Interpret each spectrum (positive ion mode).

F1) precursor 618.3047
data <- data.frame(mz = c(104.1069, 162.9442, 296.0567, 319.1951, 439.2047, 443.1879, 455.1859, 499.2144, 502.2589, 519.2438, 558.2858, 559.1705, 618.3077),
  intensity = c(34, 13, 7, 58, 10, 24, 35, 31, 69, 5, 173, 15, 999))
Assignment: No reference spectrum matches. Ranked ion formulas (unconfirmed): C36H44NO8+, score 0.13. Mass differences fit C2H4O2 to 558.2858. Small ions: 104.1069 C5H14NO+. Often a marker: 104.1069 (choline); isomers are possible. RT = 1.3 min

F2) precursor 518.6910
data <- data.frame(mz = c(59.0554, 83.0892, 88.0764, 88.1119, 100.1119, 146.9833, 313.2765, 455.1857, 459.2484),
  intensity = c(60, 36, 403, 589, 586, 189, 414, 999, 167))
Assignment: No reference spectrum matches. No confident formula. Small ions: 100.1119 C6H14N+, 88.1119 C5H14N+, 88.0764 C4H10NO+. RT = 1.4 min

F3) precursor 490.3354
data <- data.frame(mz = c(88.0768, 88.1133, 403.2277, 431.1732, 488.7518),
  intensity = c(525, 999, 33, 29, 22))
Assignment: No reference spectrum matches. Ranked ion formulas (unconfirmed): C25H48NO8+, score 0.19. Small ions: 88.1133 C5H14N+, 88.0768 C4H10NO+. RT = 1.4 min

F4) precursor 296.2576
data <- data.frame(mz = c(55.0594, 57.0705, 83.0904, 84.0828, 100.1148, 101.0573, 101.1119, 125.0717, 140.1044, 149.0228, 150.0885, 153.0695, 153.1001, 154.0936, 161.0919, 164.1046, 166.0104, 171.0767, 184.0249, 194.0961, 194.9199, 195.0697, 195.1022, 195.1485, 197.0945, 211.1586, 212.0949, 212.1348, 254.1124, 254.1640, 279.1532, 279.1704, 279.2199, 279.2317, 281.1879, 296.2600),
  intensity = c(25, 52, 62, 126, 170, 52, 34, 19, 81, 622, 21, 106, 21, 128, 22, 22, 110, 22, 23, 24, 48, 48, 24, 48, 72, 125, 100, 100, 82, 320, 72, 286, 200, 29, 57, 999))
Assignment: Tentative composition C18H34NO2+. RT = 1.5 min

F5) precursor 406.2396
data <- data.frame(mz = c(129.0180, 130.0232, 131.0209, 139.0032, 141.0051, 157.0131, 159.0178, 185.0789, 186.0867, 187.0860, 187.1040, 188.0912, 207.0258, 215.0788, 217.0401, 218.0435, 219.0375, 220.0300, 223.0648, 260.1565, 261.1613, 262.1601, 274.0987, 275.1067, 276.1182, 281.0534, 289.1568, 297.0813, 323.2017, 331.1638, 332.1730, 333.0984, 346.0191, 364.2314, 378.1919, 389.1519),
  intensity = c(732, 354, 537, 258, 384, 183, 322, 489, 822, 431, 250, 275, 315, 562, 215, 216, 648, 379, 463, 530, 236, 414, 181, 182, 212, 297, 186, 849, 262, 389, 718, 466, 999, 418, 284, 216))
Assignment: Likely siloxane background ion. A better scan would help confirm this. Estimated probability 0.81. RT = 1.5 min

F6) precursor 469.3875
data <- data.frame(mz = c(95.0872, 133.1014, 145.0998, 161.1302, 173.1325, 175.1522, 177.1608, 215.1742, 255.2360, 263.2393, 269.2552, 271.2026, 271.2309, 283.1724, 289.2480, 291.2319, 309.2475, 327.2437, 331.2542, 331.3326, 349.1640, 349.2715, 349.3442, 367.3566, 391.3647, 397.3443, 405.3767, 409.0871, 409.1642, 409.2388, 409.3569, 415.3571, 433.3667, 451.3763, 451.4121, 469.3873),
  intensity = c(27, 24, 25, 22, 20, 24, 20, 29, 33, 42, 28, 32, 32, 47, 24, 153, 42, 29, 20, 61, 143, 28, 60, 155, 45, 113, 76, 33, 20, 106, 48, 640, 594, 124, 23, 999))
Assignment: Ion C28H53O5+, likely [M+H]+ of C28H52O5; structure open. A better scan would help confirm this. Estimated probability 0.71. RT = 1.5 min.
Peak formulas, by exact mass: 263.2393: C18H31O+; 367.3566: C24H47O2+; 415.3571: C28H47O2+ loss of 3 H2O; 433.3667: C28H49O3+ loss of 2 H2O; 451.3763: C28H51O4+ loss of H2O; 469.3873: precursor

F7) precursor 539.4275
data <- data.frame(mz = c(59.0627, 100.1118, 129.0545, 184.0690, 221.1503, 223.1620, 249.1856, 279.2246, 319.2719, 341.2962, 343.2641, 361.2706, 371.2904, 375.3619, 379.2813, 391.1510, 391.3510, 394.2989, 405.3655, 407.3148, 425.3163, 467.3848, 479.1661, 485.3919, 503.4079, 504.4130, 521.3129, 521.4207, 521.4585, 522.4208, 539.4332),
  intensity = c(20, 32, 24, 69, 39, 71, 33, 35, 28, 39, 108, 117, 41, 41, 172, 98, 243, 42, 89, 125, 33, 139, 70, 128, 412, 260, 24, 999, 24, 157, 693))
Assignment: Tentative composition C32H59O6+. A better scan would help confirm this. Estimated probability 0.73. RT = 1.5 min.
Peak formulas, by exact mass: 375.3619: C26H47O+; 407.3148: C25H43O4+; 503.4079: C32H55O4+ loss of 2 H2O; 521.4207: C32H57O5+ loss of H2O; 539.4332: precursor
Candidates for C32H58O6 [M+H]+, with the chance of each: 13,20-dioxodotriacontanedioic acid, O=C(O)CCCCCCCCCCCC(=O)CCCCCCC(=O)CCCCCCCCCCCC(=O)O, p=12%; other, p=88%

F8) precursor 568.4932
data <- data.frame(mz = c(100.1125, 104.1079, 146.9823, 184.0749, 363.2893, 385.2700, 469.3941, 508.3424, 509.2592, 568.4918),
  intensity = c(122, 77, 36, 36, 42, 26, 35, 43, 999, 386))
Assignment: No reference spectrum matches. No confident formula. Small ions: 104.1079 C5H14NO+, 100.1125 C6H14N+. RT = 1.5 min

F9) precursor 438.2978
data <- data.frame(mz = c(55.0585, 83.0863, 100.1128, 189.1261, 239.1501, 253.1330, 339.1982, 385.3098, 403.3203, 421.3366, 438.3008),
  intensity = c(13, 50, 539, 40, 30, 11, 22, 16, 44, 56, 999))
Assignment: Tentative composition C26H41NNaO3+. This ion alone may not settle the call. Estimated probability 0.57. RT = 1.6 min.
Peak formulas, by exact mass: 83.0863: C6H11+; 100.1128: C6H14N+; 189.1261: C11H18NaO+; 438.3008: precursor

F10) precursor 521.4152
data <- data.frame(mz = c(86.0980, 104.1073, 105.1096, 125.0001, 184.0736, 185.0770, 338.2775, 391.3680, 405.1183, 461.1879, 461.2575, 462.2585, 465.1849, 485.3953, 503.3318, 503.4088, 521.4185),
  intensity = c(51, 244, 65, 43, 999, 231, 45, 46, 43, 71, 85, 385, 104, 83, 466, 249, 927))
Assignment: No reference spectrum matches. No confident formula. Mass differences fit H2O to 503.4088. Small ions: 104.1073 C5H14NO+. Often a marker: 104.1073 (choline); isomers are possible. RT = 1.6 min

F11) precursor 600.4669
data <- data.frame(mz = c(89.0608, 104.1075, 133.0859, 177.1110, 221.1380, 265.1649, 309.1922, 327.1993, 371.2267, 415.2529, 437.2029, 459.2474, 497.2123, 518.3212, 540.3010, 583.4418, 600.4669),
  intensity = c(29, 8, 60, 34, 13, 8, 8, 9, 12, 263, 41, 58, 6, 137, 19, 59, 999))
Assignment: [M+NH4]+ of C30H62O10; a weak lead is Polidocanol, CCCCCCCCCCCCOCCOCCOCCOCCOCCOCCOCCOCCOCCO or something close to it. Class: Organooxygen compounds. Estimated probability 0.66. RT = 1.6 min.
Peak formulas, by exact mass: 89.0608: C4H9O2+; 133.0859: C6H13O3+; 221.1380: C10H21O5+; 371.2267: C16H35O9+; 415.2529: C18H39O10+; 583.4418: C30H63O10+ loss of NH3; 600.4669: precursor
Candidates for C30H62O10 [M+NH4]+, with the chance of each: Polidocanol, CCCCCCCCCCCCOCCOCCOCCOCCOCCOCCOCCOCCOCCO, p=66%; CCCCCCCCCCC(C)OCCOCCOCCOCCOCCOCCOCCOCCOCCO (in silico), p=3%; other, p=31%

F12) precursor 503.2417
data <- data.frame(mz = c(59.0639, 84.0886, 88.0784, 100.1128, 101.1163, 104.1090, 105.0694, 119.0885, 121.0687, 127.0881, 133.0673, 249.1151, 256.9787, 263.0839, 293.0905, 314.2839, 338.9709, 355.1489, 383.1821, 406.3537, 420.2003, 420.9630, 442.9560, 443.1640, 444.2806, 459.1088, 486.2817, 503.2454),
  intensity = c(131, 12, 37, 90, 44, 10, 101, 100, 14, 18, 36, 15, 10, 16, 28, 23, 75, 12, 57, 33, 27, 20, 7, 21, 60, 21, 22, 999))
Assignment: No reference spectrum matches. No confident formula. Small ions: 105.0694 C8H9+, 100.1128 C6H14N+. RT = 1.7 min

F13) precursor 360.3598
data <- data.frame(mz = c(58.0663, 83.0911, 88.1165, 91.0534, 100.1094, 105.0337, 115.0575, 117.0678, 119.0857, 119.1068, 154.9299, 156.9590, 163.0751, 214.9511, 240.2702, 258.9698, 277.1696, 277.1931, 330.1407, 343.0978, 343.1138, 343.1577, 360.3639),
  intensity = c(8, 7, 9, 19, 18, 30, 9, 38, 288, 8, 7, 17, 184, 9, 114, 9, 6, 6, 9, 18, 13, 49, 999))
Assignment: Tentative composition C25H46N+. Estimated probability 0.79. RT = 1.7 min.
Peak formulas, by exact mass: 91.0534: C7H7+; 119.0857: C9H11+; 240.2702: C16H34N+; 360.3639: precursor

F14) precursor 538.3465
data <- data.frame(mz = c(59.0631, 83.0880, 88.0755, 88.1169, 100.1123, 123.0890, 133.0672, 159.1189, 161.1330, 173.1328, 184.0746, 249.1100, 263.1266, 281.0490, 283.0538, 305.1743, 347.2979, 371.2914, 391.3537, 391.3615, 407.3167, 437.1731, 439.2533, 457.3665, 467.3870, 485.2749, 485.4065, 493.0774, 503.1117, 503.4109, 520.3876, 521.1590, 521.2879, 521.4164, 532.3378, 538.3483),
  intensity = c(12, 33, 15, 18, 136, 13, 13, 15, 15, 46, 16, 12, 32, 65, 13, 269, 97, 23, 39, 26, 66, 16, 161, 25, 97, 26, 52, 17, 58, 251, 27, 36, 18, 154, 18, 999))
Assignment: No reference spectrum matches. No confident formula. Small ions: 173.1328 C13H17+, 161.1330 C12H17+, 100.1123 C6H14N+, 88.0755 C4H10NO+. RT = 1.7 min

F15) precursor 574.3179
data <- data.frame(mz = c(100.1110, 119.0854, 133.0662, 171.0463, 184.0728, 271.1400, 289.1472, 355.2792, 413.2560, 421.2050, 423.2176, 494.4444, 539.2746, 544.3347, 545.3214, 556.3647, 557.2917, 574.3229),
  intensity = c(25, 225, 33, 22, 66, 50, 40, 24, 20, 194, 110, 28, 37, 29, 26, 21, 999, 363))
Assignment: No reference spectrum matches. No confident formula. Mass differences fit NH3 to 557.2917. Small ions: 119.0854 C9H11+. RT = 1.7 min

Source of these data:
Organism: Homo sapiens
Study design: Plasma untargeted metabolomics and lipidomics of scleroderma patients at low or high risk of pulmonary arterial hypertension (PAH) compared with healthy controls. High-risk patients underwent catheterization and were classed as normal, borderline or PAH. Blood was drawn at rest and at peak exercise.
Run details: material: plasma; method: reversed-phase LC-MS, positive mode, QTOF; clinical group: scleroderma, high risk, borderline pulmonary pressures; treatment: peak exercise
Dataset: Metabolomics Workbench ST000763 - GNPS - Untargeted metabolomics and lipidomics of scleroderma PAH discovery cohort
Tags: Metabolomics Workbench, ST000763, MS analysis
